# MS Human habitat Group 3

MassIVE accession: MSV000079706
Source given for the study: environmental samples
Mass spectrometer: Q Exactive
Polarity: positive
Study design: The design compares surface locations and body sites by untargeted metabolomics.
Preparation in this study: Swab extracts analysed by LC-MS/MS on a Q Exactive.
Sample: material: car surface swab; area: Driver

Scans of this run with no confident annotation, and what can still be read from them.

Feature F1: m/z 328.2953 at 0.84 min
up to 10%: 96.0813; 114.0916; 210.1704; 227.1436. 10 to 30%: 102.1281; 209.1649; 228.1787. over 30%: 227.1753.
Formula candidates: C18H38N3O2+ 0.50. Small ions: 102.1281 C6H16N+, 96.0813 C6H10N+.

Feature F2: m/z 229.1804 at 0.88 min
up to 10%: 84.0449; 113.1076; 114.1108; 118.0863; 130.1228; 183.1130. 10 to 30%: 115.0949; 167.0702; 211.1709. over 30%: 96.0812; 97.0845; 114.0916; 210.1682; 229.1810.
Unknown.

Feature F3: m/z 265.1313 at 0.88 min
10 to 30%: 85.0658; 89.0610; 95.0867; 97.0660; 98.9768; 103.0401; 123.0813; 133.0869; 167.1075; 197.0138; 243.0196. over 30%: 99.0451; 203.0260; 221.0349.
Small ions: 123.0813 C8H11O+.

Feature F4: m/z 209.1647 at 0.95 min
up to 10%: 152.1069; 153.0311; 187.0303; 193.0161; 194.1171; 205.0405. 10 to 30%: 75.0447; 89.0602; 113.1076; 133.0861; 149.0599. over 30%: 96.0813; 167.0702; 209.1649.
Tentative composition C12H21N2O+. Estimated probability 0.81.

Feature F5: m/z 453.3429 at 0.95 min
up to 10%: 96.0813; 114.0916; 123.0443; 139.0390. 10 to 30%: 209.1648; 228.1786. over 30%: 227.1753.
Tentative composition C24H45N4O4+. Estimated probability 0.74.

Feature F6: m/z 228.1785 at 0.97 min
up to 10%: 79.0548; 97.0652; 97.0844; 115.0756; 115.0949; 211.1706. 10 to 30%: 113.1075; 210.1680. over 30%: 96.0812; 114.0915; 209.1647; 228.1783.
Composition C12H23N2O2+; not identified further. The selected precursor is its M+1 isotope peak. Estimated probability 0.97.

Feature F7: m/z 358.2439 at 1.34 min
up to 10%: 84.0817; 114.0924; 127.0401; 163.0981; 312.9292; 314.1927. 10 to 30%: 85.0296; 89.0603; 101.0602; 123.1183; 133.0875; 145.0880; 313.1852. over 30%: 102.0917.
Small ions: 102.0917 C5H12NO+, 101.0602 C5H9O2+, 89.0603 C4H9O2+. Possible markers: 89.0603 (polyethylene glycol unit).

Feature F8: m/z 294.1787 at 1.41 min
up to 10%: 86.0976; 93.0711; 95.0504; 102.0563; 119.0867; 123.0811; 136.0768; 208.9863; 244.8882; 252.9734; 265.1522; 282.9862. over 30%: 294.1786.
Composition C13H25N3NaO3+; not identified further. Another ion of the same compound would help confirm this.

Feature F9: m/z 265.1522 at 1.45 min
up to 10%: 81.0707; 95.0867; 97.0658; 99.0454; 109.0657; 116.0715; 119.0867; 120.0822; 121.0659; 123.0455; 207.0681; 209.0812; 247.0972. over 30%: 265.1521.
Composition C12H22N2NaO3+; not identified further. Another ion of the same compound would help confirm this.

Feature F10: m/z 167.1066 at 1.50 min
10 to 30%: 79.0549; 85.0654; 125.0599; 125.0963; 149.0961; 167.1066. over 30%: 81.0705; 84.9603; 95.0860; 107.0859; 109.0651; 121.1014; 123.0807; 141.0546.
Likely formula C10H14O2 ([M+H]+, ion C10H15O2+). Estimated probability 0.90.

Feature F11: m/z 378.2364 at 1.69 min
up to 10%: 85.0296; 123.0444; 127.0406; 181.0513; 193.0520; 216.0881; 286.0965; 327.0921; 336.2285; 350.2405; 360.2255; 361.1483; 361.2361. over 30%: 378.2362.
Likely formula C18H33N3O4 ([M+Na]+, ion C18H33N3NaO4+). Estimated probability 0.74.

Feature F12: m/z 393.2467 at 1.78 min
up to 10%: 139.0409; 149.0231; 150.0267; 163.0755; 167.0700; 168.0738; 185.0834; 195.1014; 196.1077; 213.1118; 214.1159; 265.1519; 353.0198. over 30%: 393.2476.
Likely formula C18H34N4O4 ([M+Na]+, ion C18H34N4NaO4+). Another ion of the same compound would help confirm this. Estimated probability 0.79.

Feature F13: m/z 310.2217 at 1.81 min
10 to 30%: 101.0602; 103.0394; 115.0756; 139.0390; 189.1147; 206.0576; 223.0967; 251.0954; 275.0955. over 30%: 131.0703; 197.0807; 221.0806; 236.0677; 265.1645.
Neutral losses: C2H7N to 265.1645. Small ions: 103.0394 C4H7O3+, 101.0602 C5H9O2+.

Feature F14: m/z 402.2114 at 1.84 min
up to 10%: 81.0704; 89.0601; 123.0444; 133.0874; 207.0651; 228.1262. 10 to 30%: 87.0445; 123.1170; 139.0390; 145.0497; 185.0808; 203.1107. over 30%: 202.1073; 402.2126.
Likely formula C19H31NO8 ([M+H]+, ion C19H32NO8+). Estimated probability 0.88.
Candidates for C19H31NO8 [M+H]+, with the chance of each: CC1(C)CC(OC(=O)CCC(=O)O)CC(C)(C)N1CCOC(=O)CCC(=O)O (in silico) (0.22) | none of these (0.78)

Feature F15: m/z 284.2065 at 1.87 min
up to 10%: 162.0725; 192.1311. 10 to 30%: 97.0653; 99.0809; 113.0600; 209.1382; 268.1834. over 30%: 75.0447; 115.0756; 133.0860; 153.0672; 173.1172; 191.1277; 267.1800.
Likely formula C12H26O6 ([M+NH4]+, ion C12H30NO6+). Estimated probability 0.98.
Candidates for C12H26O6 [M+NH4]+, with the chance of each: 3-[2,3-bis(3-hydroxypropoxy)propoxy]propan-1-ol, OCCCOCC(COCCCO)OCCCO (0.23) | 1-[2,3-bis(2-hydroxypropoxy)propoxy]propan-2-ol, CC(O)COCC(COCC(C)O)OCC(C)O (0.10) | none of these (0.67)

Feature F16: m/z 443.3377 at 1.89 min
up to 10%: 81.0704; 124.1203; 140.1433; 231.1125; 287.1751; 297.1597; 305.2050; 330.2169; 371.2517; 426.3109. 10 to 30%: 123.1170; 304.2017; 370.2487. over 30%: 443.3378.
Likely CC1(C)CC(NC(=O)c2cccc(C(=O)NC3CC(C)(C)NC(C)(C)C3)c2)CC(C)(C)N1 or a close isomer (C26H42N4O2, [M+H]+). Estimated probability 0.74.
Candidates for C26H42N4O2 [M+H]+, with the chance of each: CC1(C)CC(NC(=O)c2cccc(C(=O)NC3CC(C)(C)NC(C)(C)C3)c2)CC(C)(C)N1 (0.36) | CC1(C)CC(NC(=O)c2ccc(C(=O)NC3CC(C)(C)NC(C)(C)C3)cc2)CC(C)(C)N1 (0.25) | none of these (0.39)

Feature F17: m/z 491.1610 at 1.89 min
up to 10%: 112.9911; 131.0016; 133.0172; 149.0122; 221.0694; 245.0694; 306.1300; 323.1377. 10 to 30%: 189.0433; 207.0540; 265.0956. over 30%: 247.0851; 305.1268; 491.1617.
Reads as metal adduct ion. Estimated probability 0.59.

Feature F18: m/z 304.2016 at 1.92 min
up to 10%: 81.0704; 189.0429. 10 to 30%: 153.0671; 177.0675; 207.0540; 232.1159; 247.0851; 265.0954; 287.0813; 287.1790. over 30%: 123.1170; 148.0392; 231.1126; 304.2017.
Likely formula C17H25N3O2 ([M+H]+, ion C17H26N3O2+). Estimated probability 0.88.
Candidates for C17H25N3O2 [M+H]+, with the chance of each: CC1(C)CC(NC(=O)c2cccc(C(N)=O)c2)CC(C)(C)N1 (0.15) | CC1(C)CC(NC(=O)c2ccc(C(N)=O)cc2)CC(C)(C)N1 (in silico) (0.13) | none of these (0.72)

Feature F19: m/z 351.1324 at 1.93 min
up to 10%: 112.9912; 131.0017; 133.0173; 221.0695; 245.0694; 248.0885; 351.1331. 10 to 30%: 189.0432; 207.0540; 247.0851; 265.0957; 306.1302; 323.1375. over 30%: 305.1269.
Neutral losses: CO to 323.1375, CH2O2 to 305.1269.

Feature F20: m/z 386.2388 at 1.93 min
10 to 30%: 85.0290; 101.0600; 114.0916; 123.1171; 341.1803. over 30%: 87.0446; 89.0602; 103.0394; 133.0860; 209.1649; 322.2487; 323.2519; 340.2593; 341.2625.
Composition C16H36NO9+; not identified further. This scan alone may not settle the call. Some main peaks are unassigned, so the spectrum may be mixed.

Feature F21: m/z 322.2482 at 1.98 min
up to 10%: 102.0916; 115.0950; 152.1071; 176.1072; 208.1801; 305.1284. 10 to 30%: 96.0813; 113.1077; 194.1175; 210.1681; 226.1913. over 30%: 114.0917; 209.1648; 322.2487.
Tentative composition C18H32N3O2+. Estimated probability 0.83.

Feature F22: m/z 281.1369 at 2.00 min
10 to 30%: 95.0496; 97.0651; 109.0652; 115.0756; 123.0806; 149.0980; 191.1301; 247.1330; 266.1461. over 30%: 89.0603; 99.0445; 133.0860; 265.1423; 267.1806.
Small ions: 123.0806 C8H11O+, 115.0756 C6H11O2+, 109.0652 C7H9O+, 99.0445 C5H7O2+, 97.0651 C6H9O+, 95.0496 C6H7O+, 89.0603 C4H9O2+. Possible markers: 89.0603 (polyethylene glycol unit).

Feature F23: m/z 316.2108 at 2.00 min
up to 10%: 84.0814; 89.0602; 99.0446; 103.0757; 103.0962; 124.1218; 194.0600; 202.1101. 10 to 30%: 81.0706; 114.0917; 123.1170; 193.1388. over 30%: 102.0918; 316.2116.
Tentative composition C16H30NO5+. Estimated probability 0.59.
Candidates for C16H29NO5 [M+H]+, with the chance of each: COC(=O)CCC(=O)OCCN1C(C)(C)CC(O)CC1(C)C (0.15) | none of these (0.85)

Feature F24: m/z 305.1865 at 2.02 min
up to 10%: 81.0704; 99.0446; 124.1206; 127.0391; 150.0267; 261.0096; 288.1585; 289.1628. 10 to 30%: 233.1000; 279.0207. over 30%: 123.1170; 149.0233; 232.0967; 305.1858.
Tentatively CC1(C)CC(NC(=O)c2ccc3c(c2)OCO3)CC(C)(C)N1 (C17H24N2O3, [M+H]+). Estimated probability 0.66.
Candidates for C17H24N2O3 [M+H]+, with the chance of each: CC1(C)CC(NC(=O)c2ccc3c(c2)OCO3)CC(C)(C)N1 (0.66) | none of these (0.34)

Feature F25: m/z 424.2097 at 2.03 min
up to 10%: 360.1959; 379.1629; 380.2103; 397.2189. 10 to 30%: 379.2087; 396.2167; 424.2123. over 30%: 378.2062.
Tentative composition C25H30NO5+. Estimated probability 0.63.

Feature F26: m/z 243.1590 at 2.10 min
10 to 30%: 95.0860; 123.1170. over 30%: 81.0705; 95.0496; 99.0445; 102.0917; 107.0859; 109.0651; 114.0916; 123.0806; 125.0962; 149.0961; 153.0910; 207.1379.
Likely formula C13H22O4 ([M+H]+, ion C13H23O4+). Estimated probability 0.73.

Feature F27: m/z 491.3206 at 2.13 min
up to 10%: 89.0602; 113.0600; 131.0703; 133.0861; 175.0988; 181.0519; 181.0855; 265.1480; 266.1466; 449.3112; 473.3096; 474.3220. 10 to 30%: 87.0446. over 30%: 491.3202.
Neutral losses: H2O to 473.3096, C2H2O to 449.3112. Small ions: 131.0703 C6H11O3+, 113.0600 C6H9O2+, 89.0602 C4H9O2+, 87.0446 C4H7O2+. Possible markers: 89.0602 (polyethylene glycol unit).

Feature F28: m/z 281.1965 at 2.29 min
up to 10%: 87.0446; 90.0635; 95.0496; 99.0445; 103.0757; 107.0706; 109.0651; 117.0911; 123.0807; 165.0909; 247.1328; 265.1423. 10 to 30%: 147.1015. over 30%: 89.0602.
Likely formula C13H28O6 ([M+H]+, ion C13H29O6+). Estimated probability 0.78.

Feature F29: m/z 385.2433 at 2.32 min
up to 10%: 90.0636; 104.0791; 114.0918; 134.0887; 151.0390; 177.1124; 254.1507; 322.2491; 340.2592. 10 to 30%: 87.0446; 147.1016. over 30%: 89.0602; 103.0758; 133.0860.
Tentatively COCCOCCOCCOCCOCCOCCOCCOCCO (C17H36O9, [M+H]+). Likely class: Organooxygen compounds. Estimated probability 0.66.
Candidates for C17H36O9 [M+H]+, with the chance of each: COCCOCCOCCOCCOCCOCCOCCOCCO (0.66) | none of these (0.34)
